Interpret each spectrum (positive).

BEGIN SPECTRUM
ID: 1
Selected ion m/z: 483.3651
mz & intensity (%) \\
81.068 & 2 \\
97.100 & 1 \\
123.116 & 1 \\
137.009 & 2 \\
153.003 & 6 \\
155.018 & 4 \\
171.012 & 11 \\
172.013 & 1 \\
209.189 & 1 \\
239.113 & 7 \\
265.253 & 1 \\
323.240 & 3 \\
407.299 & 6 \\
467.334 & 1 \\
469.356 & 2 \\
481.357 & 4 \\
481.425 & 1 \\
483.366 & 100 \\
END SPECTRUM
Ion formula probably C26H52NaO6+. A better scan would help confirm this. Observed at 8.3 min.

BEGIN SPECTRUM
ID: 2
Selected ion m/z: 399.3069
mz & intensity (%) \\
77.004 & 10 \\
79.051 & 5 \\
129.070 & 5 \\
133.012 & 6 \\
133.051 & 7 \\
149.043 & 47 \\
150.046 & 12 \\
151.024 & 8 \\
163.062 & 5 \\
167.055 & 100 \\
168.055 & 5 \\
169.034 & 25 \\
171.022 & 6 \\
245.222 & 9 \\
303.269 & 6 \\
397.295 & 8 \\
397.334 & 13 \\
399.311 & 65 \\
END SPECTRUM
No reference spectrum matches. Formula: undetermined. Small ions: 168.055 C10H6N3+, 129.070 C10H9+. Observed at 8.3 min.

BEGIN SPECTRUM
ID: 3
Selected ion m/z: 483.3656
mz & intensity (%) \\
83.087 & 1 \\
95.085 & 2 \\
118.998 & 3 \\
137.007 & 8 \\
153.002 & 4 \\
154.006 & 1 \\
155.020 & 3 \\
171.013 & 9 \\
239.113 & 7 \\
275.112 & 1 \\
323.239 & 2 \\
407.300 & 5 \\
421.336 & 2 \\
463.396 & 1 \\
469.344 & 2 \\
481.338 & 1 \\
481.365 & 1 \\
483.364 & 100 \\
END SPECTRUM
Ion formula probably C26H52NaO6+. A better scan would help confirm this. Observed at 8.3 min.

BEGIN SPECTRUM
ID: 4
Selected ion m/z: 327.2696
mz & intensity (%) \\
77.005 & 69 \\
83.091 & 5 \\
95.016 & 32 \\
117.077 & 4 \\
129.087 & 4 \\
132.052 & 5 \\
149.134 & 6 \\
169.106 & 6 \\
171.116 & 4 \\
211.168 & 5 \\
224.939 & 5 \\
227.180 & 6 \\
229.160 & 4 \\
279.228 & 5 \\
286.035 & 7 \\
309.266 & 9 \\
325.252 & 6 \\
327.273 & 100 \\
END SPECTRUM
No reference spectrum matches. Formula: undetermined. Small ions: 171.116 C13H15+. Observed at 8.3 min.

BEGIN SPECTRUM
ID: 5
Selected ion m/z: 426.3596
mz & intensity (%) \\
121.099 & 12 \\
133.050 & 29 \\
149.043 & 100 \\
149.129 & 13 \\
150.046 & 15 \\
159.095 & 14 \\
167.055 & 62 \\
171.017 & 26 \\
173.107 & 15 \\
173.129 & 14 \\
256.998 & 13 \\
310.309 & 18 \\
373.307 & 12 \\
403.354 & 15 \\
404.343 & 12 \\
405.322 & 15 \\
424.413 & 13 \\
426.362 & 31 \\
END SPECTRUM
Reads as siloxane background ion. A better scan would help confirm this. Observed at 8.3 min.

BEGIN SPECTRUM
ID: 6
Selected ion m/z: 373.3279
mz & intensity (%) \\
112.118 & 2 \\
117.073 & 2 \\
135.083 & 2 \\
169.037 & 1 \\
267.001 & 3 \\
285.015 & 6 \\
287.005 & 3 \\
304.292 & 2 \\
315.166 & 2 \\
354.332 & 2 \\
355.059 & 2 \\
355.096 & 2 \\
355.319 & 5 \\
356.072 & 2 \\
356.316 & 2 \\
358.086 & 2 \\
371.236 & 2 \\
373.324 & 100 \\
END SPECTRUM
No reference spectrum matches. Formula: undetermined. Observed at 8.4 min.

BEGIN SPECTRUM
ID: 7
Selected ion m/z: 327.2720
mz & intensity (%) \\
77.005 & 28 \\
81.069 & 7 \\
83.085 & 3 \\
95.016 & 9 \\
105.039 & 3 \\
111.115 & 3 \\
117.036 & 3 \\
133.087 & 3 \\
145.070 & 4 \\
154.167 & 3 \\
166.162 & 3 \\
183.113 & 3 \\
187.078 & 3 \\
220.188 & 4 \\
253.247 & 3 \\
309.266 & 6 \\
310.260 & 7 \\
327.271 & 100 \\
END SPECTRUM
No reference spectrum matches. Formula: undetermined. Small ions: 83.085 C6H11+, 81.069 C6H9+. Observed at 8.4 min.

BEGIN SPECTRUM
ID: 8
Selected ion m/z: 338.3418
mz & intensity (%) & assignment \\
83.085 & 11 & C6H11+ \\
97.100 & 9 & C7H13+ \\
107.086 & 4 & C8H11+ \\
108.089 & 3 &  \\
109.101 & 4 & C8H13+ \\
111.117 & 7 & C8H15+ \\
114.091 & 7 & C6H12NO+ \\
127.114 & 3 &  \\
128.105 & 3 &  \\
135.116 & 7 & C10H15+ \\
205.193 & 4 &  \\
219.214 & 3 &  \\
237.215 & 4 &  \\
303.306 & 14 & C22H39+ \\
321.313 & 20 & C22H41O+ \\
322.315 & 9 &  \\
336.310 & 3 &  \\
338.341 & 100 & precursor \\
END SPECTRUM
Probably FA 22:1 amide, C22H43NO, as [M+H]+. Observed at 8.4 min.

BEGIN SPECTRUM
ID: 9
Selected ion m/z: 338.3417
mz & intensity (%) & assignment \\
81.069 & 2 & C6H9+ \\
83.085 & 5 & C6H11+ \\
95.087 & 3 &  \\
97.101 & 4 & C7H13+ \\
109.100 & 3 & C8H13+ \\
111.117 & 3 & C8H15+ \\
114.091 & 2 & C6H12NO+ \\
121.099 & 2 &  \\
128.107 & 2 & C7H14NO+ \\
135.116 & 2 & C10H15+ \\
142.123 & 2 & C8H16NO+ \\
170.155 & 3 &  \\
226.217 & 2 & C14H28NO+ \\
240.232 & 2 & C15H30NO+ \\
303.304 & 7 & C22H39+ \\
321.314 & 15 & C22H41O+ \\
322.318 & 3 &  \\
338.342 & 100 & precursor \\
END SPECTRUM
A weak lead: FA 22:1 amide, C22H43NO, [M+H]+. Observed at 8.4 min.

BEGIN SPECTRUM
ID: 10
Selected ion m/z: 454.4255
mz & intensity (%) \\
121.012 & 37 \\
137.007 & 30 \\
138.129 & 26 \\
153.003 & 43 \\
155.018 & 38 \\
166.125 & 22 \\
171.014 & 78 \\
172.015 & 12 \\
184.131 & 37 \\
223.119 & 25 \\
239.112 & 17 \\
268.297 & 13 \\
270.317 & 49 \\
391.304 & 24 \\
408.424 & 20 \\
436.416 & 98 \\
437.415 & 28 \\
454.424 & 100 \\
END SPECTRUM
[M+H]+ of C28H55NO3; a weak lead is 10-(octadecylamino)-10-oxodecanoic acid, CCCCCCCCCCCCCCCCCCNC(=O)CCCCCCCCC(=O)O or something close to it. Observed at 8.4 min.

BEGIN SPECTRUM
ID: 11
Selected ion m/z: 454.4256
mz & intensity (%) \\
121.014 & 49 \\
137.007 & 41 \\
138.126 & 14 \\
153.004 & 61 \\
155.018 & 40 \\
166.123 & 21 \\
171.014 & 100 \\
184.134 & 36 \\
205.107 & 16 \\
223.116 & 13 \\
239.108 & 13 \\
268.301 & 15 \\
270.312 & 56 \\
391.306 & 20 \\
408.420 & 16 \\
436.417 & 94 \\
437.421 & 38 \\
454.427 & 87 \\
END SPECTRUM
Composition C28H56NO3+; not identified further. Observed at 8.5 min.

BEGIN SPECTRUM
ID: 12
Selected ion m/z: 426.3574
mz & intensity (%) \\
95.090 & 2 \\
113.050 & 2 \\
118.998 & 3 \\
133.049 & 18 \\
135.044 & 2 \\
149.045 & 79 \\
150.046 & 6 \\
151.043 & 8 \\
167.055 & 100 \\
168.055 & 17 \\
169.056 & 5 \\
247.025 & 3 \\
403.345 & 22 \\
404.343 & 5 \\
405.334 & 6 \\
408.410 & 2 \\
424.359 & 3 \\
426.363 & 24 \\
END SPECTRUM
Reads as siloxane background ion. Observed at 8.5 min.

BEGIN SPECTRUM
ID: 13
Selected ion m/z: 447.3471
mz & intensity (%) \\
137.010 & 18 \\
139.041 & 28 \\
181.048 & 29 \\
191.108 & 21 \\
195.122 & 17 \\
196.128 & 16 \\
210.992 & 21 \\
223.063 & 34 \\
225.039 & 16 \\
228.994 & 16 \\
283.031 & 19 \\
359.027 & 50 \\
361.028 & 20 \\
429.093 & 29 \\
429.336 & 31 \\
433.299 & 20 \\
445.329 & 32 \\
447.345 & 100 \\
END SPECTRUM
Ion formula probably C28H47O4+. Much of the strong signal is not assigned to this ion. Observed at 8.5 min.

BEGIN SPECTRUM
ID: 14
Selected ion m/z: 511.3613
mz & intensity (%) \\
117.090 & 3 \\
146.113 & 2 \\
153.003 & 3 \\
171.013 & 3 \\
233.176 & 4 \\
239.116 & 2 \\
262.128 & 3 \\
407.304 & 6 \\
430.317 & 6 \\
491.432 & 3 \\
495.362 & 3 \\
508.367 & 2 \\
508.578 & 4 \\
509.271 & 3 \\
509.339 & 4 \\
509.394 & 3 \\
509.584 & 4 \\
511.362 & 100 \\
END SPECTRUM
Ion formula probably C27H52NaO7+. Another ion of the same compound would help confirm this. Observed at 8.5 min.

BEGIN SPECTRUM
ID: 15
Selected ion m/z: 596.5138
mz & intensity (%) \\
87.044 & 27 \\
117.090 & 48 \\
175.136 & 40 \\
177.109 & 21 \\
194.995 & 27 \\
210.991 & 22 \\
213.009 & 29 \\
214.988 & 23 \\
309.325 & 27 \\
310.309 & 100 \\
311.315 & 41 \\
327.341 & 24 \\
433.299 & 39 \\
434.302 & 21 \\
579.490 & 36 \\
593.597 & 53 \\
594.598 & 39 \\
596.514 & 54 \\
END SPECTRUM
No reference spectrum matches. Formula: undetermined. Small ions: 87.044 C4H7O2+. Observed at 8.5 min.

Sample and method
MS platform: maXis
Study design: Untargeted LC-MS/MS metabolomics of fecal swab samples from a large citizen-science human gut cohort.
Sample: run type: blank
Study: AmericanGut3K dataset
